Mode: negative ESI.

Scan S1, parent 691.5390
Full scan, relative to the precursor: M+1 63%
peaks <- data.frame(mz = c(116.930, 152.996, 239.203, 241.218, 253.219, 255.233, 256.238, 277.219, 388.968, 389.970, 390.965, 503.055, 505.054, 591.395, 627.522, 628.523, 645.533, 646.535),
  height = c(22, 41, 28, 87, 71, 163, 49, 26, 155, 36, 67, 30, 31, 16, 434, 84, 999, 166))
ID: Likely inorganic or metal-containing ion. RT = 6.9 min Collision energy 30.

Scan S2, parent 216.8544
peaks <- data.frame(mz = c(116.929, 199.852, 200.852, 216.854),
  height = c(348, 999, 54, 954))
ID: Likely inorganic or metal-containing ion. RT = 6.9 min Collision energy 30.

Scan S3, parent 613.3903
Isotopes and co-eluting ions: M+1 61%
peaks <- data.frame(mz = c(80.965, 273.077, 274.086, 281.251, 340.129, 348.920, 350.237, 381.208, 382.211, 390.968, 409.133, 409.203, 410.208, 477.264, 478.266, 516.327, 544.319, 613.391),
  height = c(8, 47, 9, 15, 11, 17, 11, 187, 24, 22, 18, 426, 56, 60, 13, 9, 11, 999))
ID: Main product ions: 409.203 C25H29O5-, 381.208 C24H29O4-. Ion formula probably C40H53O5-. RT = 6.9 min Collision energy 30.

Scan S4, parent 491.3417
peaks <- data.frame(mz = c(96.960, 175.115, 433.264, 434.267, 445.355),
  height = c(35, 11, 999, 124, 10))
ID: Formula candidates: C26H51O6S- (score 0.09, explains 74%). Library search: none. The spectrum may be mixed. RT = 6.9 min Collision energy 30.

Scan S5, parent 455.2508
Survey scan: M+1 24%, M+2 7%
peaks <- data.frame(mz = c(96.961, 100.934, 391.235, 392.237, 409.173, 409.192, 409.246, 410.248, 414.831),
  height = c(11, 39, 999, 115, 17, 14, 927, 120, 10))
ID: Mass differences fit CH2O2 to 409.246, CH2O2 + H2O to 391.235. Formula candidates: C20H39O11- (score 0.92, explains 59%). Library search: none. RT = 6.9 min Collision energy 30.

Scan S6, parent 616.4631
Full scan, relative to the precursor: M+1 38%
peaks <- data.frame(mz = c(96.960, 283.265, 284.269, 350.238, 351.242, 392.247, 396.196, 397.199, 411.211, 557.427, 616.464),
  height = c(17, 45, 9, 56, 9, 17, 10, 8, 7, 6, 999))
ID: C34H66NO6S-; most likely C34H67NO6S as [M-H]-. No structure assigned. A better scan would help confirm this. RT = 6.9 min Collision energy 30.

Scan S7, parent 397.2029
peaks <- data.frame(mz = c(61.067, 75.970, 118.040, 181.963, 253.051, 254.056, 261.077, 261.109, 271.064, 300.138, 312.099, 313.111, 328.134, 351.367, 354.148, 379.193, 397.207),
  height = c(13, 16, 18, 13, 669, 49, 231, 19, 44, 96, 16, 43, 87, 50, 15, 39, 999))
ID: Formula candidates: C24H29O5- (score 0.93, explains 50%). If right, neutral C24H30O5, [M-H]-. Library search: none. The spectrum may be mixed. RT = 6.9 min Collision energy 30.

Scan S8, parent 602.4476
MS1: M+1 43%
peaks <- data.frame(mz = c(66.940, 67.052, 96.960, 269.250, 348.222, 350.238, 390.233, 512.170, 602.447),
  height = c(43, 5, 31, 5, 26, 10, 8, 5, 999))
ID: Peaks explained: 348.222 C17H34NO4S-, 96.960 HO4S-. Ion formula probably C33H64NO6S-. RT = 6.9 min Collision energy 30.
Ranked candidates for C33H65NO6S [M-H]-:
- CCCCCCCCCCCC=CC(O)C(CS(=O)(=O)O)NC(=O)C(O)CCCCCCCCCCCCCCC 0.12
- CCCCCCCCCCCCCCCCC=CC(O)C(CS(=O)(=O)O)NC(=O)C(O)CCCCCCCCCC 0.03
- CCCCCCCCCCC=CC(O)C(CS(=O)(=O)O)NC(=O)C(O)CCCCCCCCCCCCCCCC 0.03
- something else 0.82

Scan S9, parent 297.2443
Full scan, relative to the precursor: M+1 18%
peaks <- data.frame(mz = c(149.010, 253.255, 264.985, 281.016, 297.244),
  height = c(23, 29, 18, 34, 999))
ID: Mass differences fit CO2 to 253.255. Ion formula C18H33O3-; adduct and structure open. RT = 6.9 min Collision energy 30.

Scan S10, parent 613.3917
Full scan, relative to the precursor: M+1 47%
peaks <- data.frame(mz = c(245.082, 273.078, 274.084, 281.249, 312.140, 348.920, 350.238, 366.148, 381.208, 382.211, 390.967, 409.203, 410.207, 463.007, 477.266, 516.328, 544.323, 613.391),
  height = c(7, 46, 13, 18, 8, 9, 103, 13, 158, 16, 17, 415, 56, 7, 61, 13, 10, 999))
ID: Ion formula probably C40H53O5-. RT = 6.9 min Collision energy 30.

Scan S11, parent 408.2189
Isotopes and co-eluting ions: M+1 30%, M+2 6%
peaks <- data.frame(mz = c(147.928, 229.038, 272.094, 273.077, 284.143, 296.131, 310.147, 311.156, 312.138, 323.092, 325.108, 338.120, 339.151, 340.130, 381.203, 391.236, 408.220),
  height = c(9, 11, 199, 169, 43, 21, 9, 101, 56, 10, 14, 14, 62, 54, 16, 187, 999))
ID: Ion formula probably C25H30NO4-. May be an in-source fragment. RT = 6.9 min Collision energy 30.

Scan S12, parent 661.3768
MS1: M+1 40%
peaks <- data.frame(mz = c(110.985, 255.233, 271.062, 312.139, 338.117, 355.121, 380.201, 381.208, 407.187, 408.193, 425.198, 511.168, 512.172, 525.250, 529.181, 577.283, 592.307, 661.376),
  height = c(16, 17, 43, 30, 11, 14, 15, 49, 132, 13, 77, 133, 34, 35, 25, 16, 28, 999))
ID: Ion formula probably C40H53O8-. RT = 6.9 min Collision energy 30.

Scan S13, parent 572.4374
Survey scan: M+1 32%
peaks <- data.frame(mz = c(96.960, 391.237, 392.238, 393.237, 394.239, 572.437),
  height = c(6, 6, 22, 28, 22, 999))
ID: Ion formula probably C32H62NO5S-. A better scan would help confirm this. RT = 6.9 min Collision energy 30.

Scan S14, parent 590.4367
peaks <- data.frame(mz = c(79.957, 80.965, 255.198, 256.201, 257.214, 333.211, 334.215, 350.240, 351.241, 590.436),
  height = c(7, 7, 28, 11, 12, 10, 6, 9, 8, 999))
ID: Ion formula probably C32H62NO6S-. The selected precursor is its M+2 isotope peak. RT = 6.9 min Collision energy 30.

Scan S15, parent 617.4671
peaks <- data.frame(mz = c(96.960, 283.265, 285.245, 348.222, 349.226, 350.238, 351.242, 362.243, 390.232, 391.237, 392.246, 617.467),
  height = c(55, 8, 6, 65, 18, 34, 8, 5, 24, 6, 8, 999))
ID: Ion formula probably C34H66NO6S-. The selected precursor is its M+1 isotope peak. RT = 6.9 min Collision energy 30.

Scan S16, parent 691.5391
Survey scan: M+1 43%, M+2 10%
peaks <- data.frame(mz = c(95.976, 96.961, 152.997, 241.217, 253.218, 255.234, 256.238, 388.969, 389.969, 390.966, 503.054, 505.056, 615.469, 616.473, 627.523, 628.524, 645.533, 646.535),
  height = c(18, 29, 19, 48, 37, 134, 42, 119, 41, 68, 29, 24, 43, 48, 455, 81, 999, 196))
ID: Likely inorganic or metal-containing ion. RT = 6.9 min Collision energy 30.

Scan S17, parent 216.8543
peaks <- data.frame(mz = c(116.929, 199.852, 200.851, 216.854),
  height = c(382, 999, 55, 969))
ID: Likely inorganic or metal-containing ion. RT = 6.9 min Collision energy 30.

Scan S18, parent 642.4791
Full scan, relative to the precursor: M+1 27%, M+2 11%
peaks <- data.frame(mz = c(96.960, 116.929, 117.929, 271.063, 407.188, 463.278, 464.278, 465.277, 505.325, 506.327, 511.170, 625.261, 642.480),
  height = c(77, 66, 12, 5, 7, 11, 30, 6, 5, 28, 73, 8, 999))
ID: Ion formula probably C36H68NO6S-. RT = 7.0 min Collision energy 30.

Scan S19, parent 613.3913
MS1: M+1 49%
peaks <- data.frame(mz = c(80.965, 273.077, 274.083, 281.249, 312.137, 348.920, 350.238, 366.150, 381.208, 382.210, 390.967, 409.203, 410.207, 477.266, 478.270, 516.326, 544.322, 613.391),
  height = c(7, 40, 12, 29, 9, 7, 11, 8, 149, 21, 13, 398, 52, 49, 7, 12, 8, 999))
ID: Main product ions: 477.266 C30H37O5-, 409.203 C25H29O5-, 381.208 C24H29O4-. Ion formula probably C40H53O5-. RT = 7.0 min Collision energy 30.

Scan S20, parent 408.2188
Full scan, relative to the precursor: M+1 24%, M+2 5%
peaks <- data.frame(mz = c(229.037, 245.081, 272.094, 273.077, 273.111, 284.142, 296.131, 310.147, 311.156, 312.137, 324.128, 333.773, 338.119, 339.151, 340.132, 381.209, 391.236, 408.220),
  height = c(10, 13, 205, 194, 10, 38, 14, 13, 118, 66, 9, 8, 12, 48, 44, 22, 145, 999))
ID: Ion formula C25H30NO4-; adduct and structure open. May be an in-source fragment. RT = 7.0 min Collision energy 30.

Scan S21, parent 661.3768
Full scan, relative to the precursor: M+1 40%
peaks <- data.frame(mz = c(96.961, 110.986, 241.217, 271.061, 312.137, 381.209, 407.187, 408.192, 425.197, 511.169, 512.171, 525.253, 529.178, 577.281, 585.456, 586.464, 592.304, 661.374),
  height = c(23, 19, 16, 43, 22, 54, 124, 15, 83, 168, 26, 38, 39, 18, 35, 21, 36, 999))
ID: Assigned ions: 425.197 C25H29O6-, 407.187 C25H27O5-. Ion formula probably C40H53O8-. RT = 7.0 min Collision energy 30.

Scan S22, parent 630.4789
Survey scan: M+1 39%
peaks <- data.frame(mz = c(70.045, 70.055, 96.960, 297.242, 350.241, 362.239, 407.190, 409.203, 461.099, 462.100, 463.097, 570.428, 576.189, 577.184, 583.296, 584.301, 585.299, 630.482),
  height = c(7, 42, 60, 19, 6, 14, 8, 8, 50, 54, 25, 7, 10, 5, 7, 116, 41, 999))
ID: Ion formula probably C35H68NO6S-. RT = 7.0 min Collision energy 30.

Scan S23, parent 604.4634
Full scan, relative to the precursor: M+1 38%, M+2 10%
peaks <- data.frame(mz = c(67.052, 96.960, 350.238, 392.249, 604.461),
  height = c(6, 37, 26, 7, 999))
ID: Ion formula probably C33H66NO6S-. RT = 7.0 min Collision energy 30.

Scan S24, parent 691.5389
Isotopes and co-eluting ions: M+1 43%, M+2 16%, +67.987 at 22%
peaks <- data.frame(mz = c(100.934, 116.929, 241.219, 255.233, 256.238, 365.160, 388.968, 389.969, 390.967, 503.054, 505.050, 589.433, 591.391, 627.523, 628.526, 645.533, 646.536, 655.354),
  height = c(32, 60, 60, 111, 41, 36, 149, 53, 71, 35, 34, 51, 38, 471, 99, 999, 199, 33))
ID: Likely inorganic or metal-containing ion. RT = 7.0 min Collision energy 30.

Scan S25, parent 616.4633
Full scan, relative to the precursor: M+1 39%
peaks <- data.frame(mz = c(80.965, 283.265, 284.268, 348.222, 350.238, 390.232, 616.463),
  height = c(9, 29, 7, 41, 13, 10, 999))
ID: C34H66NO6S-; most likely C34H67NO6S as [M-H]-. No structure assigned. Class: Fatty Acyls. RT = 7.0 min Collision energy 30.
Ranked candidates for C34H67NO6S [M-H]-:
- Flavocristamide A, CC(C)CCCCCCCCCC=CC(O)C(CS(=O)(=O)O)NC(=O)CC(O)CCCCCCCCCCCC(C)C 0.49
- CCCCCCCCCCCCC=CC(O)C(CS(=O)(=O)O)NC(=O)C(O)CCCCCCCCCCCCCCC 0.08
- something else 0.43

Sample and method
MS platform: Thermo Orbitrap Exploris 120
Study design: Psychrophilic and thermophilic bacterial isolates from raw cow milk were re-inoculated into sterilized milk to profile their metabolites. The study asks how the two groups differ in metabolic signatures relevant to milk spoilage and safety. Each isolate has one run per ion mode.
Material: sterilized milk culture
Strain: isolate CR2
Method: negative ion mode
Treatment: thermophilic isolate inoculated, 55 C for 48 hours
Group: thermophile
Dataset: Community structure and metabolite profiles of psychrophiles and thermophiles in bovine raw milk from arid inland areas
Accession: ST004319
